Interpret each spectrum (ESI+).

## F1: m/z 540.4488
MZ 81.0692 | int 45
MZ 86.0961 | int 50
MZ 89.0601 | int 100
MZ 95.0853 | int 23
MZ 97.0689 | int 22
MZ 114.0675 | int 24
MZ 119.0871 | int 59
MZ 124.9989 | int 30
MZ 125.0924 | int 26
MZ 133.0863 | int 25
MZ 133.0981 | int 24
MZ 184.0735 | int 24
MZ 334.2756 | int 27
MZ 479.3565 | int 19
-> By mass alone: 119.0871 C9H11+, 89.0601 C4H9O2+, 86.0961 C5H12N+. Often a marker: 89.0601 (polyethylene glycol unit); isomers are possible. No confident formula. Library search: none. Observed at 3.8 min.

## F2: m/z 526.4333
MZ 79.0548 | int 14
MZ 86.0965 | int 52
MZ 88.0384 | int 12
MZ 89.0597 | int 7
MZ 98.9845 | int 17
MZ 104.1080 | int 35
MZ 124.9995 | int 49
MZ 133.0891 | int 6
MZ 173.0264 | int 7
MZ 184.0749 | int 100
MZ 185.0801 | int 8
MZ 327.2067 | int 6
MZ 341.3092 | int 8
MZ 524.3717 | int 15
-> By mass alone: 104.1080 C5H14NO+, 89.0597 C4H9O2+, 88.0384 C3H6NO2+, 86.0965 C5H12N+, 79.0548 C6H7+. Often a marker: 104.1080 (choline); isomers are possible. No confident formula. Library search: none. Observed at 3.6 min.

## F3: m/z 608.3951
MZ 81.0680 | int 4
MZ 85.0294 | int 9 | id C4H5O2+
MZ 86.0957 | int 43 | id C5H12N+
MZ 87.0991 | int 4
MZ 97.0667 | int 3
MZ 98.9852 | int 10 | id H4O4P+
MZ 104.1070 | int 6 | id C5H14NO+
MZ 109.0994 | int 3
MZ 124.9997 | int 40
MZ 184.0745 | int 100 | id C5H15NO4P+
MZ 185.0822 | int 6 | id C9H13O4+
MZ 341.3050 | int 4 | id C21H41O3+
MZ 425.3264 | int 5 | id C25H45O5+ (C5H14NO4P lost)
MZ 608.3918 | int 6 | id C30H59NO9P+ precursor
-> A weak lead: PC 22:1;O, C30H58NO9P, [M+H]+. Observed at 3.6 min.

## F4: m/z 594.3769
MZ 81.0688 | int 7 | id C6H9+
MZ 83.0483 | int 9 | id C5H7O+
MZ 86.0963 | int 48 | id C5H12N+
MZ 87.0436 | int 7 | id C4H7O2+
MZ 93.0692 | int 7 | id C7H9+
MZ 98.9865 | int 10
MZ 114.0557 | int 9 | id C5H8NO2+
MZ 125.0009 | int 29
MZ 184.0738 | int 100 | id C5H15NO4P+
MZ 341.3030 | int 8
MZ 342.3132 | int 11
MZ 451.3419 | int 9 | id C27H47O5+ (C2H10NO4P lost)
MZ 452.3510 | int 5 | id C23H51NO5P+ (C6H6O4 lost)
MZ 453.3634 | int 5
-> Best ion formula, uncertain: C29H57NO9P+. Observed at 3.4 min.

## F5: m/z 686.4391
MZ 85.0298 | int 2
MZ 85.1001 | int 1
MZ 86.0968 | int 32 | id C5H12N+
MZ 87.1000 | int 1
MZ 98.9850 | int 4
MZ 104.1087 | int 2
MZ 117.0719 | int 1
MZ 125.0007 | int 25
MZ 126.0046 | int 2
MZ 143.0122 | int 2
MZ 184.0745 | int 100 | id C5H15NO4P+
MZ 185.0784 | int 4
MZ 425.3295 | int 3
MZ 686.4387 | int 6 | id C36H65NO9P+ precursor
-> Best ion formula, uncertain: C36H65NO9P+. Observed at 3.5 min.

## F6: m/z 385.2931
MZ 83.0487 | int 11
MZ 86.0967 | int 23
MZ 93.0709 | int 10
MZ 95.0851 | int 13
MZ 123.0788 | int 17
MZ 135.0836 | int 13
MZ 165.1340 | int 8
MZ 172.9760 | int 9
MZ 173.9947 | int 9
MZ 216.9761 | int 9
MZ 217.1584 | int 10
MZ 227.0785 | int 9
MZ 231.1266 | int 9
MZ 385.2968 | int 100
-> By mass alone: 93.0709 C7H9+, 86.0967 C5H12N+. No confident formula. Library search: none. Observed at 3.4 min.

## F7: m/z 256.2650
MZ 79.0554 | int 5 | id C6H7+ (C10H27NO lost)
MZ 81.0710 | int 6 | id C6H9+ (C10H25NO lost)
MZ 83.0853 | int 4 | id C6H11+ (C10H23NO lost)
MZ 88.0753 | int 12 | id C4H10NO+ (C12H24 lost)
MZ 91.0553 | int 10
MZ 97.0693 | int 5
MZ 102.0929 | int 21 | id C5H12NO+ (C11H22 lost)
MZ 103.0996 | int 4
MZ 111.0811 | int 4 | id C7H11O+ (C9H23N lost)
MZ 117.9826 | int 4
MZ 135.9693 | int 3
MZ 168.0938 | int 4
MZ 219.2132 | int 5
MZ 256.2664 | int 100 | id C16H34NO+ precursor
-> Ion C16H34NO+, likely [M+H]+ of C16H33NO; structure open. A better scan would help confirm this. Observed at 3.7 min.

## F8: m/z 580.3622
MZ 79.0534 | int 6 | id C6H7+
MZ 81.0351 | int 7 | id C5H5O+
MZ 81.0672 | int 10
MZ 86.0966 | int 29 | id C5H12N+
MZ 89.0608 | int 7 | id C4H9O2+
MZ 91.0535 | int 5 | id C7H7+
MZ 95.0865 | int 9 | id C7H11+
MZ 98.9834 | int 11 | id H4O4P+
MZ 104.1075 | int 10 | id C5H14NO+
MZ 124.9999 | int 57
MZ 184.0755 | int 100
MZ 185.0775 | int 6
MZ 439.3457 | int 7 | id C26H47O5+ (C2H8NO4P lost)
MZ 440.3560 | int 6
-> Best ion formula, uncertain: C28H55NO9P+. Likely class: Glycerophospholipids. Observed at 3.7 min.

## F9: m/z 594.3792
MZ 83.0491 | int 8 | id C5H7O+
MZ 86.0966 | int 44 | id C5H12N+
MZ 87.0443 | int 5 | id C4H7O2+
MZ 95.0845 | int 6 | id C7H11+
MZ 104.1067 | int 5 | id C5H14NO+
MZ 123.0808 | int 6 | id C8H11O+
MZ 125.0007 | int 25
MZ 135.1187 | int 6 | id C10H15+
MZ 178.0824 | int 7
MZ 184.0746 | int 100 | id C5H15NO4P+
MZ 185.0784 | int 7
MZ 310.3091 | int 6 | id C20H40NO+
MZ 341.3045 | int 30 | id C21H41O3+
MZ 451.3382 | int 11 | id C27H48O3P+ (C2H9NO6 lost)
-> A weak lead: PE 24:1;O, C29H56NO9P, [M+H]+. Observed at 3.4 min.

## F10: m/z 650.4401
MZ 86.0967 | int 38 | id C5H12N+
MZ 87.1001 | int 2
MZ 98.9852 | int 3
MZ 104.1082 | int 2
MZ 109.1021 | int 1
MZ 125.0005 | int 32
MZ 143.0121 | int 2
MZ 184.0745 | int 100 | id C5H15NO4P+
MZ 185.0767 | int 5
MZ 186.0816 | int 1
MZ 650.4381 | int 5 | id C33H65NO9P+ precursor
-> Probably PC 25:1;O, C33H65NO9P, as [M]+. Observed at 3.4 min.

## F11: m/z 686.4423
MZ 86.0969 | int 28 | id C5H12N+
MZ 98.9853 | int 2
MZ 104.1085 | int 2
MZ 117.0711 | int 1
MZ 123.1175 | int 1
MZ 125.0004 | int 24
MZ 133.0852 | int 1
MZ 143.0112 | int 3
MZ 184.0746 | int 100 | id C5H15NO4P+
MZ 185.0787 | int 6
MZ 425.3288 | int 3
MZ 686.4436 | int 6 | id C36H65NO9P+ precursor
-> Best ion formula, uncertain: C36H65NO9P+. Likely class: Glycerophospholipids. Observed at 3.5 min.

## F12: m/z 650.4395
MZ 86.0969 | int 25 | id C5H12N+
MZ 87.1008 | int 1
MZ 98.9856 | int 2
MZ 104.1080 | int 3
MZ 125.0002 | int 23
MZ 143.0126 | int 2
MZ 184.0746 | int 100 | id C5H15NO4P+
MZ 185.0762 | int 6
MZ 186.0792 | int 1
MZ 650.4403 | int 5 | id C33H65NO9P+ precursor
-> Probably PC 25:1;O, C33H65NO9P, as [M]+. Observed at 3.4 min.

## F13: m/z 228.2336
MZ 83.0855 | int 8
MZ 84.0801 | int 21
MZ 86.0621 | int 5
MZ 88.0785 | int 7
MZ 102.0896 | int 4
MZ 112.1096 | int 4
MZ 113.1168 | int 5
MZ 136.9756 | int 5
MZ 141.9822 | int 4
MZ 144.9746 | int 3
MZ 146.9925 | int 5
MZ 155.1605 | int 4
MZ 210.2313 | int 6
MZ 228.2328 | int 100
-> The ion is C14H30NO+. A better scan would help confirm this. Observed at 3.8 min.

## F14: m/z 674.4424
MZ 81.0714 | int 2
MZ 84.0425 | int 2
MZ 84.0785 | int 2
MZ 86.0967 | int 31 | id C5H12N+
MZ 87.1015 | int 3
MZ 89.0601 | int 5
MZ 98.9845 | int 1
MZ 104.1120 | int 1
MZ 125.0009 | int 22
MZ 133.0873 | int 5
MZ 184.0751 | int 100
MZ 185.0778 | int 4
MZ 672.5274 | int 2
MZ 674.4366 | int 4 | id C35H65NO9P+ precursor
-> Best ion formula, uncertain: C35H65NO9P+. Observed at 3.7 min.

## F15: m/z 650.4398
MZ 81.0334 | int 2
MZ 81.0706 | int 2
MZ 86.0967 | int 26 | id C5H12N+
MZ 95.0860 | int 2
MZ 98.9859 | int 2
MZ 104.1090 | int 2
MZ 125.0005 | int 30
MZ 143.0099 | int 2
MZ 184.0743 | int 100 | id C5H15NO4P+
MZ 185.0788 | int 5
MZ 650.4369 | int 3 | id C33H65NO9P+ precursor
-> A weak lead: PC 25:1;O, C33H65NO9P, [M]+. Observed at 3.4 min.

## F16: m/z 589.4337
MZ 79.0540 | int 8 | id C6H7+
MZ 81.0716 | int 4 | id C6H9+
MZ 86.0966 | int 20 | id C5H12N+
MZ 109.1027 | int 6 | id C8H13+
MZ 115.0381 | int 4 | id C5H7O3+
MZ 115.0789 | int 5
MZ 124.0867 | int 6
MZ 124.1134 | int 4 | id C8H14N+
MZ 125.0021 | int 21
MZ 184.0757 | int 26 | id C12H10NO+
MZ 194.1308 | int 4
MZ 223.9867 | int 4
MZ 279.1231 | int 5
MZ 589.4319 | int 100 | id C31H62N2O6P+ precursor
-> A weak lead: SM 26:2;O2, C31H61N2O6P, [M+H]+. Observed at 3.7 min.

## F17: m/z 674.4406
MZ 86.0966 | int 28 | id C5H12N+
MZ 98.9835 | int 1
MZ 104.1081 | int 2
MZ 109.0676 | int 1
MZ 124.9997 | int 24
MZ 143.0118 | int 1
MZ 184.0746 | int 100 | id C5H15NO4P+
MZ 185.0793 | int 5
MZ 674.4394 | int 5 | id C35H65NO9P+ precursor
-> Best ion formula, uncertain: C35H65NO9P+. Observed at 3.6 min.

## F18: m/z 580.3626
MZ 85.1010 | int 5 | id C6H13+
MZ 86.0970 | int 32 | id C5H12N+
MZ 87.0997 | int 5
MZ 89.0582 | int 8
MZ 91.0539 | int 6 | id C7H7+
MZ 123.0813 | int 6 | id C8H11O+
MZ 124.9980 | int 46
MZ 184.0751 | int 100
MZ 185.0827 | int 6 | id C9H13O4+
MZ 439.3546 | int 6 | id C23H52O5P+ (C5H3NO4 lost)
MZ 441.3116 | int 5 | id C25H46O4P+ (C3H9NO5 lost)
MZ 577.4407 | int 7
MZ 577.5209 | int 6
MZ 580.3651 | int 5 | id C28H55NO9P+ precursor
-> Best ion formula, uncertain: C28H55NO9P+. Observed at 3.8 min.

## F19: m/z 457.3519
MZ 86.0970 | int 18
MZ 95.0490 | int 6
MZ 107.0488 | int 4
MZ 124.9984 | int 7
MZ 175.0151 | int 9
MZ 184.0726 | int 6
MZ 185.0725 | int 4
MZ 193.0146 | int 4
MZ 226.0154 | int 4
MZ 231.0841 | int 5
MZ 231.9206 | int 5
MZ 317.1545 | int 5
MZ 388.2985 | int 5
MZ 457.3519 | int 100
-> By mass alone: 86.0970 C5H12N+. No confident formula. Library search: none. Observed at 3.8 min.

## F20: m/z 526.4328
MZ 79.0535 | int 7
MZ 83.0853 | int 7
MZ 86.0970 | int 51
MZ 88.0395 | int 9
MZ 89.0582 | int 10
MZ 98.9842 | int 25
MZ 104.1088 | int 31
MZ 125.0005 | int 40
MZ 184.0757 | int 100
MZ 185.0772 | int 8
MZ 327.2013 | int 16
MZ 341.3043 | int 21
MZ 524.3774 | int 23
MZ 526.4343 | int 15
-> By mass alone: 104.1088 C5H14NO+, 88.0395 C3H6NO2+, 86.0970 C5H12N+, 83.0853 C6H11+. Often a marker: 104.1088 (choline); isomers are possible. No confident formula. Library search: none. Observed at 3.5 min.

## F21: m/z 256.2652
MZ 83.0884 | int 3
MZ 85.0658 | int 3 | id C5H9O+ (C11H25N lost)
MZ 86.0933 | int 2
MZ 88.0760 | int 17 | id C4H10NO+ (C12H24 lost)
MZ 91.0525 | int 3
MZ 92.9986 | int 2
MZ 102.0930 | int 7 | id C5H12NO+ (C11H22 lost)
MZ 109.1025 | int 4 | id C8H13+ (C8H21NO lost)
MZ 119.0619 | int 4
MZ 130.1235 | int 5 | id C7H16NO+ (C9H18 lost)
MZ 158.1546 | int 5 | id C9H20NO+ (C7H14 lost)
MZ 193.9860 | int 2
MZ 214.1435 | int 3
MZ 256.2657 | int 100 | id C16H34NO+ precursor
-> Ion C16H34NO+, likely [M+H]+ of C16H33NO; structure open. Observed at 3.7 min.

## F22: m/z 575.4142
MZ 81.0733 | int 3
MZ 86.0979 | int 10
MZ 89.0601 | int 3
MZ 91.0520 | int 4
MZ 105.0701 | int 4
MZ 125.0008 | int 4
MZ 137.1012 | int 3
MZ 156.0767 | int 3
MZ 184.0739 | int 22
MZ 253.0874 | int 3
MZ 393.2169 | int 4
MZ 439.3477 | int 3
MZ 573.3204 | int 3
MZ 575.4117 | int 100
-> By mass alone: 105.0701 C8H9+, 89.0601 C4H9O2+, 86.0979 C5H12N+. Often a marker: 89.0601 (polyethylene glycol unit); isomers are possible. No confident formula. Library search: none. Observed at 3.5 min.

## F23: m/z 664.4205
MZ 81.0325 | int 2
MZ 86.0966 | int 27 | id C5H12N+
MZ 87.1005 | int 2
MZ 93.0703 | int 3
MZ 95.0862 | int 4
MZ 98.9848 | int 2
MZ 104.1077 | int 2
MZ 125.0004 | int 23
MZ 139.0402 | int 2
MZ 184.0746 | int 100 | id C5H15NO4P+
MZ 185.0768 | int 7
MZ 270.3208 | int 2
MZ 341.3081 | int 5 | id C21H41O3+
MZ 479.3402 | int 2
-> Best ion formula, uncertain: C33H63NO10P+. Observed at 3.5 min.

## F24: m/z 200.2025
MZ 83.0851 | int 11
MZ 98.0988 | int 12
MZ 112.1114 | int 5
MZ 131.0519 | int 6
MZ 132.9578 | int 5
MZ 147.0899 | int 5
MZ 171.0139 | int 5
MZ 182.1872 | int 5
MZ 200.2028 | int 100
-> Best ion formula, uncertain: C12H26NO+. A better scan would help confirm this. Observed at 3.4 min.

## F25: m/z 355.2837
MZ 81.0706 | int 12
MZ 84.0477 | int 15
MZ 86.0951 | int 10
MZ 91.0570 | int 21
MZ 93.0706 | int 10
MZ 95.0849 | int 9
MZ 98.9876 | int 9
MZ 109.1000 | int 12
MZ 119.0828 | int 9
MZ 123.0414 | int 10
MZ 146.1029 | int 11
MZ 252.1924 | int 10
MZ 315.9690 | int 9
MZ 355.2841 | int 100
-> By mass alone: 93.0706 C7H9+, 81.0706 C6H9+. No confident formula. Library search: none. Observed at 3.6 min.

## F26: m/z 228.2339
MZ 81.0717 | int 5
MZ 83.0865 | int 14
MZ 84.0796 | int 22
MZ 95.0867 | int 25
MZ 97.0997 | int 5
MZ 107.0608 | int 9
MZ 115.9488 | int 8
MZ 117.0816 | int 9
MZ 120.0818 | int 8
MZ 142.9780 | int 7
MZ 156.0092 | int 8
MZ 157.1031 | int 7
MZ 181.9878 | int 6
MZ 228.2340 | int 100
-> The ion is C14H30NO+. A better scan would help confirm this. Observed at 3.8 min.

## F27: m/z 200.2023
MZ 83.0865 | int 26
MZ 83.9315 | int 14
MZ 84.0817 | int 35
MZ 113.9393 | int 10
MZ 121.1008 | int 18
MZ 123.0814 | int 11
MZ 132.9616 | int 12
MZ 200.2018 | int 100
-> Best ion formula, uncertain: C12H26NO+. Observed at 3.4 min.

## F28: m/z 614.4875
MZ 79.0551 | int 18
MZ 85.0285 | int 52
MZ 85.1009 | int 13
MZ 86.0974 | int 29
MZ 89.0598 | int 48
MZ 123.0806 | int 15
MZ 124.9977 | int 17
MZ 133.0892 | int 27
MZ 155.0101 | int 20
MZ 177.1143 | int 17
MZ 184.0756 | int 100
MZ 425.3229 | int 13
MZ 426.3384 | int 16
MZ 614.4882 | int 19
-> By mass alone: 89.0598 C4H9O2+, 86.0974 C5H12N+, 85.1009 C6H13+, 79.0551 C6H7+. Often a marker: 89.0598 (polyethylene glycol unit); isomers are possible. No confident formula. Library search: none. Observed at 3.5 min.

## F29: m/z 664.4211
MZ 81.0340 | int 4
MZ 81.0694 | int 2
MZ 86.0968 | int 30 | id C5H12N+
MZ 87.1016 | int 4
MZ 95.0866 | int 2
MZ 98.9836 | int 2
MZ 104.1082 | int 2
MZ 125.0006 | int 29
MZ 143.0110 | int 3
MZ 184.0746 | int 100 | id C5H15NO4P+
MZ 185.0789 | int 8
MZ 341.3066 | int 2
MZ 342.3091 | int 2
MZ 521.3826 | int 3
-> Best ion formula, uncertain: C33H63NO10P+. Observed at 3.4 min.

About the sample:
Sample origin: Mus musculus
Acquired on: maXis
This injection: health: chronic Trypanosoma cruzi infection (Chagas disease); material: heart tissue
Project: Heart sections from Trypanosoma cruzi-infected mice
